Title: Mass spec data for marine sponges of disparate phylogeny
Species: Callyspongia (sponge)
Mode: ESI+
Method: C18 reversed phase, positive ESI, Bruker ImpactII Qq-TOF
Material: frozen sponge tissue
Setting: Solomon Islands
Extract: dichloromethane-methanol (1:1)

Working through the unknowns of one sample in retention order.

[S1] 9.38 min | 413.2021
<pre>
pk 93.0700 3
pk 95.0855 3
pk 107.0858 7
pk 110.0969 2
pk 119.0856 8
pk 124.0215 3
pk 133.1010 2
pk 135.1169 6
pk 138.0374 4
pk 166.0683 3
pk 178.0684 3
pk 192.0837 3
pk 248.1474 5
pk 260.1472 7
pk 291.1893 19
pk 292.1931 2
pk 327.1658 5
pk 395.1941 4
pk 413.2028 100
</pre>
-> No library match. Candidate ion formulas, none certain: C18H29N4O7+ (score 0.30, explains 87%). By mass alone: 135.1169 C10H15+, 133.1010 C10H13+, 119.0856 C9H11+, 110.0969 C7H12N+, 107.0858 C8H11+, 95.0855 C7H11+, 93.0700 C7H9+.

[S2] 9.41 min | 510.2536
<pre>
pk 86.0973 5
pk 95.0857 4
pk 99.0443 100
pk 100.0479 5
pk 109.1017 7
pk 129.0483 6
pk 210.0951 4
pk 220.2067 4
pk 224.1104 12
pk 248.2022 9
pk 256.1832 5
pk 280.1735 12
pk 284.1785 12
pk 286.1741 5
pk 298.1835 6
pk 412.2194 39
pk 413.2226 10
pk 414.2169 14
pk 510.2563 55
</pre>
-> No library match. No formula scored well. By mass alone: 109.1017 C8H13+, 99.0443 C5H7O2+.

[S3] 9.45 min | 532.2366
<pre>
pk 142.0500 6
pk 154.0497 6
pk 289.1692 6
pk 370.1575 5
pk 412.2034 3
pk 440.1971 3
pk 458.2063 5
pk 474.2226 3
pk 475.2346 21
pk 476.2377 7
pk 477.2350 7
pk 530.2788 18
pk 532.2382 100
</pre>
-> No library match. No formula scored well. By mass alone: 154.0497 C7H8NO3+, 142.0500 C6H8NO3+.

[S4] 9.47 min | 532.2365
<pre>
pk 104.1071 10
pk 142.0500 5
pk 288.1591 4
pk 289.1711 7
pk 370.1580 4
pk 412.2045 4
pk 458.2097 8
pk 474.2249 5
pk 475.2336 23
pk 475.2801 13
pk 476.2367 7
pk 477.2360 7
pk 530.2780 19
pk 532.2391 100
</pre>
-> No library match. No formula scored well. By mass alone: 142.0500 C6H8NO3+, 104.1071 C5H14NO+.

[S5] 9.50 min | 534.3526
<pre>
pk 86.0965 9 [C5H12N+]
pk 104.1073 55 [C5H14NO+]
pk 114.0920 8 [C6H12NO+]
pk 146.9817 8 [C2H5NaO4P+]
pk 149.1321 4 [C11H17+]
pk 320.2596 8
pk 431.2540 8
pk 475.2801 54 [C22H45NaO7P+]
pk 476.2381 4
pk 476.2841 12
pk 477.2343 6
pk 532.2386 72
pk 534.3540 100 [precursor]
</pre>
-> Ion C25H54NNaO7P+, likely [M+Na]+ of C25H54NO7P; structure open. (p = 0.87).
Chance of each structure for C25H54NO7P [M+Na]+: 1-O-(2-methoxyhexadecyl)-glycerol-3-phosphocholine, CCCCCCCCCCCCCCC(COCC(O)COP(=O)([O-])OCC[N+](C)(C)C)OC (44%); CCCCCCCCCCCCCCC(O)COCC(COP(=O)([O-])OCC[N+](C)(C)C)OC (11%); CCCCCCCCCCCCCCCC(C)(O)OCC(O)COP(=O)([O-])OCC[N+](C)(C)C (8%); something else (37%)

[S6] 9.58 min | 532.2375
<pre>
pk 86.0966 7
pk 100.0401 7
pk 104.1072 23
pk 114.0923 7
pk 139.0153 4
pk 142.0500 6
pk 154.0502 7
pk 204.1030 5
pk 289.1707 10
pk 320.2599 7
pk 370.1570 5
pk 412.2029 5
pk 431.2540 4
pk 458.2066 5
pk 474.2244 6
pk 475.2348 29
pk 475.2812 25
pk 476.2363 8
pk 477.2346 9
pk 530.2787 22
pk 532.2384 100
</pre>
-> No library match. No formula scored well. By mass alone: 154.0502 C7H8NO3+, 142.0500 C6H8NO3+, 104.1072 C5H14NO+, 86.0966 C5H12N+.

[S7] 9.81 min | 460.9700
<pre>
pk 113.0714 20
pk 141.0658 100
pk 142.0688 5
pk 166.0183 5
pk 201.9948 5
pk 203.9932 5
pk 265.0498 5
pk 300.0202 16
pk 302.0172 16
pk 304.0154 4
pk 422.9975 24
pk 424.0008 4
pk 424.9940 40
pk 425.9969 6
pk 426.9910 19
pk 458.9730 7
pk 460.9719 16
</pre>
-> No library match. No formula scored well. Losses from the precursor: HCl to 424.9940. By mass alone: 113.0714 C5H9N2O+.

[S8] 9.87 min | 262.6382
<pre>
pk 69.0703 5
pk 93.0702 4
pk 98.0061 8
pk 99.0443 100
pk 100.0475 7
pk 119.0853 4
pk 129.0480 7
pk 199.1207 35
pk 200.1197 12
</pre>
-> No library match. No formula scored well.

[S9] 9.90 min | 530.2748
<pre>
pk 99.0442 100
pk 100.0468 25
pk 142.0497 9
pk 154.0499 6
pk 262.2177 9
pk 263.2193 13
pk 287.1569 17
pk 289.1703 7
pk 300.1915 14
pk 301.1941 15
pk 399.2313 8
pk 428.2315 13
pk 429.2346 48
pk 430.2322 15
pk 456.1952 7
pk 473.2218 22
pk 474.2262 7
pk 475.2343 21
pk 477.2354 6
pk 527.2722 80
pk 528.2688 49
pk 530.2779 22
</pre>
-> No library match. No formula scored well. By mass alone: 154.0499 C7H8NO3+, 142.0497 C6H8NO3+, 99.0442 C5H7O2+.

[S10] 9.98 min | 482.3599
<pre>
pk 86.0970 19 [C5H12N+]
pk 104.1072 93 [C5H14NO+]
pk 105.1105 6
pk 124.9999 23 [C2H6O4P+]
pk 166.0628 6 [C5H13NO3P+]
pk 184.0733 46 [C5H15NO4P+]
pk 339.2891 6 [C21H39O3+]
pk 480.2859 17
pk 482.3607 100 [precursor]
</pre>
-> A weak lead: LPC O-16:0, C24H52NO6P, [M+H]+. (p = 0.61)

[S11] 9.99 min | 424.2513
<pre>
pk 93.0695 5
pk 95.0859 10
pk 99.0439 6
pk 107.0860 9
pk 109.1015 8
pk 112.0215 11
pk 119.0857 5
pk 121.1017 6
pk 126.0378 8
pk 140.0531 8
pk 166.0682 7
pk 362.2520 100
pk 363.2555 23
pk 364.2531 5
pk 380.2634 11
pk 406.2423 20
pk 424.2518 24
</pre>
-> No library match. Candidate ion formulas, none certain: C19H38NO9+ (score 0.74, explains 62%). Under C19H38NO9+: main product ions: 406.2423 C19H36NO8+, 380.2634 C18H38NO7+, 362.2520 C18H36NO6+, 121.1017 C9H13+, 119.0857 C9H11+, 109.1015 C8H13+, 107.0860 C8H11+, 99.0439 C5H7O2+, 95.0859 C7H11+, 93.0695 C7H9+.

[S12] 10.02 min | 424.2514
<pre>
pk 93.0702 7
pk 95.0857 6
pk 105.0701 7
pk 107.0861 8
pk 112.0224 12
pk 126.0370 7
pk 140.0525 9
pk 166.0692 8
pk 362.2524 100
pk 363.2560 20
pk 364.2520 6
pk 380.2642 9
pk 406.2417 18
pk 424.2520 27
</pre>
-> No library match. Candidate ion formulas, none certain: C19H38NO9+ (score 0.78, explains 59%). Under C19H38NO9+: main product ions: 406.2417 C19H36NO8+, 380.2642 C18H38NO7+, 362.2524 C18H36NO6+, 107.0861 C8H11+, 105.0701 C8H9+, 95.0857 C7H11+, 93.0702 C7H9+. Losses from the precursor: H2O to 406.2417.

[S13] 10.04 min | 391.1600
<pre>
pk 81.0700 8 [C6H9+]
pk 91.0546 47 [C7H7+]
pk 93.0702 8 [C7H9+]
pk 95.0859 6 [C7H11+]
pk 98.0062 26 [C4H4NS+]
pk 105.0700 16 [C8H9+]
pk 107.0860 7 [C8H11+]
pk 109.1015 12 [C8H13+]
pk 115.0325 64 [C4H7N2S+]
pk 117.0699 9 [C9H9+]
pk 119.0854 9 [C9H11+]
pk 123.1168 10 [C9H15+]
pk 128.0623 6
pk 129.0698 37 [C10H9+]
pk 131.0855 15 [C10H11+]
pk 143.0856 28 [C11H11+]
pk 145.1012 11 [C11H13+]
pk 157.1012 20 [C12H13+]
pk 171.1160 8 [C13H15+]
pk 213.1640 14 [C16H21+]
pk 355.1852 10
pk 391.1614 100 [precursor]
</pre>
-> Ion C21H28ClN2OS+, likely [M+H]+ of C21H27ClN2OS; structure open. (p = 0.73)

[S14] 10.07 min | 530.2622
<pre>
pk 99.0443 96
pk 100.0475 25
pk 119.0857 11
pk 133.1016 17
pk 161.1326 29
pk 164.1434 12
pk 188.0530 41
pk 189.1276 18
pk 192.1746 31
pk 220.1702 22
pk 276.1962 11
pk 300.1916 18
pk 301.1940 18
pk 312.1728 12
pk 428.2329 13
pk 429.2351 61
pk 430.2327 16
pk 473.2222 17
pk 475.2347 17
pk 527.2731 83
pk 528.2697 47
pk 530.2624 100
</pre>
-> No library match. No formula scored well. By mass alone: 164.1434 C11H18N+, 161.1326 C12H17+, 133.1016 C10H13+, 119.0857 C9H11+, 99.0443 C5H7O2+.

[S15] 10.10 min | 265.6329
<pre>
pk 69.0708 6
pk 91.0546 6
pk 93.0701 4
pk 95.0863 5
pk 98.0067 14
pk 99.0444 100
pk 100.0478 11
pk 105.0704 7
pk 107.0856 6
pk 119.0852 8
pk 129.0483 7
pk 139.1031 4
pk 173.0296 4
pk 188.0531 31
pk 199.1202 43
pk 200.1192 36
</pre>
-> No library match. No formula scored well.

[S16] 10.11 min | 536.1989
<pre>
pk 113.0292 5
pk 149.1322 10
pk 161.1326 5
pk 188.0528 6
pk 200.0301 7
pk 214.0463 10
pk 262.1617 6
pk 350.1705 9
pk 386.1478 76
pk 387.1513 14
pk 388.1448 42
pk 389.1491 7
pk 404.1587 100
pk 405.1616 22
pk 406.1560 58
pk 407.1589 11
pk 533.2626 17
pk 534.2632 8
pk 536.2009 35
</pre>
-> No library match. Candidate ion formulas, none certain: C26H31N3NaO8+ (score 0.22, explains 85%). Losses from the precursor: C5H8O4 to 404.1587. By mass alone: 149.1322 C11H17+.

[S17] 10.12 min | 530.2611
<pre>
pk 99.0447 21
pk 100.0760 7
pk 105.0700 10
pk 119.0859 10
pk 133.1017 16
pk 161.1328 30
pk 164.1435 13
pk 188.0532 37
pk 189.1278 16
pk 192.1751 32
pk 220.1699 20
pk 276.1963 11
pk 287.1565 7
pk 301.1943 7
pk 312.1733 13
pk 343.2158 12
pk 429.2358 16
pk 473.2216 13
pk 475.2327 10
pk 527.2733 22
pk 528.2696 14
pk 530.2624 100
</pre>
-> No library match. No formula scored well. By mass alone: 164.1435 C11H18N+, 161.1328 C12H17+, 119.0859 C9H11+, 105.0700 C8H9+, 100.0760 C5H10NO+.

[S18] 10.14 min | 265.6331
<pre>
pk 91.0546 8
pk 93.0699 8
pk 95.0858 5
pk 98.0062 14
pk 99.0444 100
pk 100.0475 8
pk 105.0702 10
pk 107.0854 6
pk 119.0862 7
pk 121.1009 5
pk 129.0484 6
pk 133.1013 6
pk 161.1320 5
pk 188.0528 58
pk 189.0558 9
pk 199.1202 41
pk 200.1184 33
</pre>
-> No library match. No formula scored well.

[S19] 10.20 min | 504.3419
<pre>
pk 86.0966 13 [C5H12N+]
pk 104.1072 50 [C5H14NO+]
pk 146.9818 8 [C2H5NaO4P+]
pk 184.0734 4
pk 445.2703 28
pk 446.2726 5
pk 501.3349 8
pk 501.8358 5
pk 504.3440 100 [precursor]
</pre>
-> A weak lead: LPC O-16:0, C24H52NO6P, [M+Na]+. (p = 0.63)

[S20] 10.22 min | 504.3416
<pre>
pk 86.0967 8 [C5H12N+]
pk 104.1073 47 [C5H14NO+]
pk 105.1108 3
pk 146.9823 8
pk 184.0737 2
pk 445.2696 25 [C21H43NaO6P+]
pk 446.2727 5
pk 501.3344 9
pk 501.8375 6
pk 502.3385 2
pk 504.3434 100
</pre>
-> A weak lead: LPC O-16:0, C24H52NO6P, [M+Na]+. (p = 0.63)

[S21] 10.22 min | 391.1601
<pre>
pk 91.0545 60 [C7H7+]
pk 98.0063 13 [C4H4NS+]
pk 105.0703 15 [C8H9+]
pk 109.1014 6 [C8H13+]
pk 115.0326 26 [C4H7N2S+]
pk 119.0859 4 [C9H11+]
pk 129.0697 15 [C10H9+]
pk 131.0857 5 [C10H11+]
pk 143.0856 9 [C11H11+]
pk 157.1013 6 [C12H13+]
pk 188.0531 100 [C11H10NS+]
pk 189.0562 8
pk 205.0797 21
pk 213.1641 5 [C16H21+]
pk 391.1613 41 [precursor]
</pre>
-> Best ion formula, uncertain: C21H28ClN2OS+. (p = 0.78)

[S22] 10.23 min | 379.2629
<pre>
pk 91.0546 9 [C7H7+]
pk 93.0704 7 [C7H9+]
pk 95.0858 8 [C7H11+]
pk 105.0699 15 [C8H9+]
pk 107.0493 100 [C7H7O+]
pk 107.0859 11 [C8H11+]
pk 119.0855 14 [C9H11+]
pk 131.0859 9 [C10H11+]
pk 133.0647 18 [C9H9O+]
pk 133.1009 13 [C10H13+]
pk 135.1172 9 [C10H15+]
pk 145.0646 7 [C10H9O+]
pk 145.1019 12
pk 147.1167 18 [C11H15+]
pk 159.1172 10 [C12H15+]
pk 173.1328 10 [C13H17+]
pk 185.1324 8 [C14H17+]
pk 187.1489 10
pk 229.1958 34
pk 361.2533 27 [C26H33O+]
pk 362.2560 7
pk 379.2639 46 [precursor]
</pre>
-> Best ion formula, uncertain: C26H35O2+. (p = 0.54)
